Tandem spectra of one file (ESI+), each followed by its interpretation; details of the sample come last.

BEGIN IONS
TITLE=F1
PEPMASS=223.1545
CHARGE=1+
59.0497 15 C3H7O+
73.0289 11 C3H5O2+
73.0652 80 C4H9O+
89.0599 100 C4H9O2+
101.0598 6 C5H9O2+
103.0756 5 C5H11O2+
113.9637 7
117.0912 75 C6H13O2+
133.0861 26 C6H13O3+ (C4H10O2 lost)
141.9589 7
155.9754 14
156.9830 5
159.9698 7
177.9567 8
200.9725 8
223.1535 12 C10H23O5+ (precursor)
END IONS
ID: Tentatively 3,6,9,12-Tetraoxatetradecan-1-ol, CCOCCOCCOCCOCCO or a related isomer (C10H22O5, [M+H]+). Observed at 1.8 min.
Ranked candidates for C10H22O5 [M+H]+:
3,6,9,12-Tetraoxatetradecan-1-ol, CCOCCOCCOCCOCCO 46%
not listed 54%

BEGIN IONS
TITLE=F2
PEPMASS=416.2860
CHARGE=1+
89.0599 100 C4H9O2+
133.0862 79 C6H13O3+
177.1125 29 C8H17O4+
221.1393 5 C10H21O5+
283.1750 4 C12H27O7+
371.2281 43 C16H35O9+ (C2H7N lost)
372.2314 4
416.2864 9 C18H42NO9+ (precursor)
END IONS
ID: C18H42NO9+; most likely C18H38O9 as [M+NH4]+. No structure assigned. Observed at 1.8 min.
Ranked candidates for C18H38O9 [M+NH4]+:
3,6,9,12,15,18,21,24-octaoxahexacosan-1-ol, CCOCCOCCOCCOCCOCCOCCOCCOCCO 41%
not listed 59%

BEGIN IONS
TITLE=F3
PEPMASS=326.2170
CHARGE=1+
59.0497 24 C3H7O+
69.0337 8 C4H5O+
81.0338 8 C5H5O+
87.0444 62 C4H7O2+
89.0599 48 C4H9O2+
101.0597 24 C5H9O2+
103.0393 47 C4H7O3+
103.0754 11 C5H11O2+
117.0548 96 C5H9O3+
133.0860 43 C6H13O3+
165.1115 7 C7H17O4+
177.1124 18 C8H17O4+
191.0818 100
191.1272 7 C9H19O4+
192.0847 24
205.1072 7
281.1593 46 C12H25O7+ (C2H7N lost)
307.1277 29
END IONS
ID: Tentative composition C14H32NO7+. Observed at 1.8 min.

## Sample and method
Source given for the study: environmental samples
MS platform: Q Exactive
Preparation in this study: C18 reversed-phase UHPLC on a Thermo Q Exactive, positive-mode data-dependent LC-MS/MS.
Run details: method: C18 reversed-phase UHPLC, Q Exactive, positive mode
Title: EMP 500 Metabolomics
